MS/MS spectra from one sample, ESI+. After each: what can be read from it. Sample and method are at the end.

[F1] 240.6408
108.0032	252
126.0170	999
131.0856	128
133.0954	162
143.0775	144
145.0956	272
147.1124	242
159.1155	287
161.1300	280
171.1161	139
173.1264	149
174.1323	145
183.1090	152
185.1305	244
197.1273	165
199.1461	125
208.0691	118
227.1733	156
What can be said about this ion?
Formula: undetermined. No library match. It comes off at 4.2 min.

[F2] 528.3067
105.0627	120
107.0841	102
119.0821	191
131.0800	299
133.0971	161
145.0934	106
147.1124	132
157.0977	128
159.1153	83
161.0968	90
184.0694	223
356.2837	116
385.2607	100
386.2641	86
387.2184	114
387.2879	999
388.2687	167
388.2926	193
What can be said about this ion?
Ion formula C27H47NO7P+; adduct and structure open. It comes off at 5.9 min.

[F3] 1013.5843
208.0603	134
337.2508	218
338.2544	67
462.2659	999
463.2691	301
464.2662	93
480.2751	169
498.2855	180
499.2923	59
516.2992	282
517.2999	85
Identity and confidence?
Best ion formula, uncertain: C52H89N2O13S2+. Another ion of the same compound would help confirm this. It comes off at 4.2 min.
Fragment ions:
208.0603: C10H10NO4+

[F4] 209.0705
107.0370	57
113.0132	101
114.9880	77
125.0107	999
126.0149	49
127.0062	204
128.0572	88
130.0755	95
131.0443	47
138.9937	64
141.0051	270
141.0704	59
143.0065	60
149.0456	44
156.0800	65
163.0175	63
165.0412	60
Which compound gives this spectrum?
Best ion formula, uncertain: C12H14ClO+. A better scan would help confirm this. Some main peaks are unassigned, so the spectrum may be mixed. It comes off at 2.3 min.

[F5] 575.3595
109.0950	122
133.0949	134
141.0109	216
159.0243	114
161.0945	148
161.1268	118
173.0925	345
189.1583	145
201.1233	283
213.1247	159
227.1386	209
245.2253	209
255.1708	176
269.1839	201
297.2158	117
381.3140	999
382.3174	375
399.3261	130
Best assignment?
Best ion formula, uncertain: C33H51O8+. A better scan would help confirm this. Some main peaks are unassigned, so the spectrum may be mixed. It comes off at 5.9 min.

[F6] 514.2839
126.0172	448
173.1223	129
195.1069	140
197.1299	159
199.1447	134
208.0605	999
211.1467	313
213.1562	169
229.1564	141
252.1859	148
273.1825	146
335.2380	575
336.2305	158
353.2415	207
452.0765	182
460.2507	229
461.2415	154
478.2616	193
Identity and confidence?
C26H44NO7S+; most likely C26H43NO7S as [M+H]+. No structure assigned. Class: Steroids and steroid derivatives. It comes off at 3.7 min.
Structure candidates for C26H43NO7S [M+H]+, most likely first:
7-oxo-taurodeoxycholate, CC(CCC(=O)NCCS(=O)(=O)O)C1CCC2C3C(=O)CC4CC(O)CCC4(C)C3CC(O)C12C (0.18)
CC(CCC(=O)NCCS(=O)(=O)O)C1C(O)CC2C3C(O)CC4CC(=O)CCC4(C)C3CCC21C (in silico) (0.14)
none of these (0.68)
Fragment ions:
126.0172: C5H4NO3+
208.0605: C10H10NO4+
211.1467: C16H19+
229.1564: C16H21O+
273.1825: C18H25O2+
336.2305: C23H30NO+ (C3H14O6S lost)
460.2507: C26H38NO4S+ (3 H2O lost)
478.2616: C26H40NO5S+ (2 H2O lost)

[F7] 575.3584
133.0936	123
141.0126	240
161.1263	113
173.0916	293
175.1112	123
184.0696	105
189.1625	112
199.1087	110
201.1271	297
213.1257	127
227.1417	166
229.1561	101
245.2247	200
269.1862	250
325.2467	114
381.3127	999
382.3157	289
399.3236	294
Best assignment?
Best ion formula, uncertain: C33H51O8+. A better scan would help confirm this. It comes off at 5.9 min.
Fragment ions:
175.1112: C12H15O+
189.1625: C14H21+
201.1271: C14H17O+
213.1257: C15H17O+
227.1417: C16H19O+
245.2247: C18H29+
381.3127: C27H41O+ (C6H10O7 lost)
399.3236: C27H43O2+ (C6H8O6 lost)

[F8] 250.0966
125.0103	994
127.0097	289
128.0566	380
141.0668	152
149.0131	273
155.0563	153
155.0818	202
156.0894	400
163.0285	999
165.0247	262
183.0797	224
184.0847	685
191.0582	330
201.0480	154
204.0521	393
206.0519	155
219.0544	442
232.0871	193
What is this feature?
Precursor loses H2O to 232.0871, CH5N to 219.0544. Formula: undetermined. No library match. It comes off at 3.2 min.

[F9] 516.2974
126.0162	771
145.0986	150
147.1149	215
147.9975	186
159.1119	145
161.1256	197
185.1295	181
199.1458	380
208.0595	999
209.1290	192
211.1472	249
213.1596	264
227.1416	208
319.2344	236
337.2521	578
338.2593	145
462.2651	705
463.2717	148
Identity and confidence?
Likely Taurocholic acid, CC(CCC(=O)NCCS(=O)(=O)O)C1CCC2C3C(O)CC4CC(O)CCC4(C)C3CC(O)C12C or a close isomer (C26H45NO7S, [M+H]+). Class: Steroids and steroid derivatives. It comes off at 3.8 min.
Structure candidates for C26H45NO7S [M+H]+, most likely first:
CC(CCC(=O)NCCS(=O)(=O)O)C1CCC2C3(O)CCC4CC(O)CCC4(C)C3CC(O)C12C (0.10)
Taurocholic acid, CC(CCC(=O)NCCS(=O)(=O)O)C1CCC2C3C(O)CC4CC(O)CCC4(C)C3CC(O)C12C (0.05)
none of these (0.85)
Fragment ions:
208.0595: C10H10NO4+
211.1472: C16H19+
227.1416: C16H19O+
462.2651: C26H40NO4S+ (3 H2O lost)
463.2717: C23H43O7S+ (C3H3N lost)

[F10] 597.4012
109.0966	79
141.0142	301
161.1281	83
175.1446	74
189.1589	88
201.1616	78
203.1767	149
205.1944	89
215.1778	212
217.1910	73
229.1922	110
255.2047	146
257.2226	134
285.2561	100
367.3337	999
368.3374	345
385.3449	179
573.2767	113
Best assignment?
Best ion formula, uncertain: C33H57O9+. A better scan would help confirm this. It comes off at 5.5 min.
Fragment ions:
201.1616: C15H21+
205.1944: C15H25+
215.1778: C16H23+
285.2561: C21H33+
367.3337: C27H43+
385.3449: C27H45O+

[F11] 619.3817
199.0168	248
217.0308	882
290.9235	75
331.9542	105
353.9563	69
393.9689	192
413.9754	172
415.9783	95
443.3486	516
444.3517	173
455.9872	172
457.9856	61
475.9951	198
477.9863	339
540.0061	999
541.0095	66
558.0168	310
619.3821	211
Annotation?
Best ion formula, uncertain: C33H56NaO9+. Some main peaks are unassigned, so the spectrum may be mixed. It comes off at 5.5 min.

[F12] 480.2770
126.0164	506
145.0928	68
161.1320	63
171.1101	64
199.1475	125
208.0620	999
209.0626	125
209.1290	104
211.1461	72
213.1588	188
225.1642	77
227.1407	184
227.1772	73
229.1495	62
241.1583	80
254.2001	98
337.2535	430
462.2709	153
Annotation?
[M+H-2H2O]+ of C26H45NO7S; a weak lead is CC(CCC(=O)NCCS(=O)(=O)O)C1C(O)CC2C3C(O)CC4CC(O)CCC4(C)C3CCC21C or something close to it. Class: Steroids and steroid derivatives. It comes off at 4.1 min.
Fragment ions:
161.1320: C12H17+
199.1475: C15H19+
211.1461: C16H19+
225.1642: C17H21+
227.1407: C16H19O+
227.1772: C17H23+
241.1583: C17H21O+
462.2709: C26H40NO4S+ (H2O lost)

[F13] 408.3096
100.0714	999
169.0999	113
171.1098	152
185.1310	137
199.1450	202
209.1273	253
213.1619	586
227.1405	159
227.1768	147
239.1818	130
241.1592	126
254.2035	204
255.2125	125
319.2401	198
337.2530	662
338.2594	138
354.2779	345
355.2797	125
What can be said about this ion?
Ion formula C24H42NO4+; adduct and structure open. Some main peaks are unassigned, so the spectrum may be mixed. It comes off at 4.6 min.

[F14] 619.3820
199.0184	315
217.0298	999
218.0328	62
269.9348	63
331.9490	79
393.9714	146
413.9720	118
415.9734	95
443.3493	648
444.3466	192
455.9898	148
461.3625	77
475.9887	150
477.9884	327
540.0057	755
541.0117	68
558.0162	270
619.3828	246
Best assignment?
Best ion formula, uncertain: C33H56NaO9+. It comes off at 5.5 min.
Fragment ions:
443.3493: C27H48NaO3+ (C6H8O6 lost)
619.3828: precursor

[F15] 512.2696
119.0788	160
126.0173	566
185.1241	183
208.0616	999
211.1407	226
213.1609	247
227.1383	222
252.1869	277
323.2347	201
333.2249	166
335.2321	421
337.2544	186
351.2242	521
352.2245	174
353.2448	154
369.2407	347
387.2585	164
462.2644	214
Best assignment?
Best ion formula, uncertain: C26H42NO7S+. Class: Steroids and steroid derivatives. It comes off at 3.9 min.
Fragment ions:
126.0173: C5H4NO3+
323.2347: C23H31O+ (C3H11NO6S lost)
352.2245: C23H30NO2+ (C3H12O5S lost)
353.2448: C24H33O2+ (C2H9NO5S lost)
369.2407: C24H33O3+ (C2H9NO4S lost)

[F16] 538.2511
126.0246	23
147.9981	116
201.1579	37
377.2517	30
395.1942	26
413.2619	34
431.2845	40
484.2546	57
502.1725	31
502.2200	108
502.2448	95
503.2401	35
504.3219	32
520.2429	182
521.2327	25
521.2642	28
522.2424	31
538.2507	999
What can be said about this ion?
Precursor loses H2O to 520.2429. Formula: undetermined. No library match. It comes off at 4.7 min.

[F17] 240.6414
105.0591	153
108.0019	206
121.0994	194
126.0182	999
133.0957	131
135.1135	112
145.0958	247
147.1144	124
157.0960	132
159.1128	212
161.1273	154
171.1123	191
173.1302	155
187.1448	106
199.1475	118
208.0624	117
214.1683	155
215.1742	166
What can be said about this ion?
Formula: undetermined. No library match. It comes off at 4.2 min.

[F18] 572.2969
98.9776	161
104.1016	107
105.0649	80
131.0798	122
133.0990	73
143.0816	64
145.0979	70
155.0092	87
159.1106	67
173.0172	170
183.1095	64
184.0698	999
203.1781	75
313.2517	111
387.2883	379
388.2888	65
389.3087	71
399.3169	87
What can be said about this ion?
Best ion formula, uncertain: C28H47NO9P+. It comes off at 6.1 min.

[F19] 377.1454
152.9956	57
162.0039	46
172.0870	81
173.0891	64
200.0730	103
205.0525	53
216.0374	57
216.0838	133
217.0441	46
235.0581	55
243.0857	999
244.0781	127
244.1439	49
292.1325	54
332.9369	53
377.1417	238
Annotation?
[M+H]+ of C17H20N4O6, probably Riboflavin, Cc1cc2nc3c(=O)[nH]c(=O)nc-3n(CC(O)C(O)C(O)CO)c2cc1C. Class: Pteridines and derivatives. It comes off at 2.8 min.
Structure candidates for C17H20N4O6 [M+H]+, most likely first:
Riboflavin, Cc1cc2nc3c(=O)[nH]c(=O)nc-3n(CC(O)C(O)C(O)CO)c2cc1C (0.89)
none of these (0.11)
Fragment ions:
162.0039: C4H4NO6+
172.0870: C10H10N3+
217.0441: C7H9N2O6+ (C10H12N2 lost)
244.1439: C14H18N3O+ (C3H3NO5 lost)
377.1417: precursor

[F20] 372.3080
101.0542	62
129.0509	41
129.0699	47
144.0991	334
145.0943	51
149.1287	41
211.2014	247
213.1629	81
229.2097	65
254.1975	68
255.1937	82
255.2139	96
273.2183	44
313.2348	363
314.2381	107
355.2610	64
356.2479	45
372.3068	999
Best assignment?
Best ion formula, uncertain: C21H42NO4+. It comes off at 5.4 min.

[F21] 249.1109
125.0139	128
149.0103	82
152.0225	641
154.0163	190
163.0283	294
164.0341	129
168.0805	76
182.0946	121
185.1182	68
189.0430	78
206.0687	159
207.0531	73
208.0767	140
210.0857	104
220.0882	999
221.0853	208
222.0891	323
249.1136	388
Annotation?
Best ion formula, uncertain: C14H17O4+. Another ion of the same compound would help confirm this. Some main peaks are unassigned, so the spectrum may be mixed. It comes off at 2.8 min.

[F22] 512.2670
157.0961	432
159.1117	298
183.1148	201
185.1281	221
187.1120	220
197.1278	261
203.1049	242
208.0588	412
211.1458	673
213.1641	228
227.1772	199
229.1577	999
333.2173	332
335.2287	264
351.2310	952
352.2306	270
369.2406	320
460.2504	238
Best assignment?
C26H42NO7S+; most likely C26H41NO7S as [M+H]+. No structure assigned. Class: Steroids and steroid derivatives. A better scan would help confirm this. It comes off at 3.6 min.
Structure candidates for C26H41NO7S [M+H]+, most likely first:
CC(CCC(=O)NCCS(=O)(=O)O)C1CCC2C3C(=O)CC4CC(O)CCC4(C)C3CC(=O)C12C (in silico) (0.10)
none of these (0.90)
Fragment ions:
183.1148: C14H15+
187.1120: C13H15O+
203.1049: C13H15O2+
208.0588: C10H10NO4+
211.1458: C16H19+
213.1641: C16H21+
227.1772: C17H23+
229.1577: C16H21O+
351.2310: C24H31O2+ (C2H11NO5S lost)
369.2406: C24H33O3+ (C2H9NO4S lost)

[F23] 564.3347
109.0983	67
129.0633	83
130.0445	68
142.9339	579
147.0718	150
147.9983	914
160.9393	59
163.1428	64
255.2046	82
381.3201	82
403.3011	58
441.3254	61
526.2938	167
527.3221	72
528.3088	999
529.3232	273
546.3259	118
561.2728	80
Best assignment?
Best ion formula, uncertain: C29H51NNaO6S+. Class: Steroids and steroid derivatives. It comes off at 5.4 min.
Structure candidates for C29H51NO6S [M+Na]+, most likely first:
CC(CCCCCC(=O)NCCS(=O)(=O)O)C1CCC2C3CCC4CC(O)CCC4(C)C3CC(O)C12C (in silico) (0.12)
3alpha,7alpha-dihydroxy-5beta-cholestan-26-oyl taurine, CC(CCCC(C)C1CCC2C3C(O)CC4CC(O)CCC4(C)C3CCC12C)C(=O)NCCS(=O)(=O)O (0.07)
none of these (0.81)
Fragment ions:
381.3201: C24H45OS+ (C5H6NNaO5 lost)
546.3259: C29H49NNaO5S+ (H2O lost)

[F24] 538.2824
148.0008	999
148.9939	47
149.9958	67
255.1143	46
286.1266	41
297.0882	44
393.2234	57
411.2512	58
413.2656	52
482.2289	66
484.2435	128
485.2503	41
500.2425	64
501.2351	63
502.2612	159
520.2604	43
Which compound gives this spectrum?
Best ion formula, uncertain: C26H45NNaO7S+. Class: Steroids and steroid derivatives. It comes off at 3.9 min.
Fragment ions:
148.0008: C5H3NNaO3+
485.2503: C23H42NaO7S+ (C3H3N lost)

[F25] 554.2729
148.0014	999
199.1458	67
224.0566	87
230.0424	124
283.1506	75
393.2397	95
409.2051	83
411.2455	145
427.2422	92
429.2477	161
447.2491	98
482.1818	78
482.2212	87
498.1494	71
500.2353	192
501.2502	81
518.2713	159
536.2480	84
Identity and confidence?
Best ion formula, uncertain: C26H45NNaO8S+. Class: Steroids and steroid derivatives. It comes off at 3.7 min.
Fragment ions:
447.2491: C24H40NaO4S+ (C2H5NO4 lost)
482.1818: C21H33NNaO8S+ (C5H12 lost)

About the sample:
Source given for the study: animalia
Acquired on: maXis
Preparation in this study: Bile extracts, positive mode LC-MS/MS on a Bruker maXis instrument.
Material: bile
Method: positive mode LC-MS/MS, maXis
Project: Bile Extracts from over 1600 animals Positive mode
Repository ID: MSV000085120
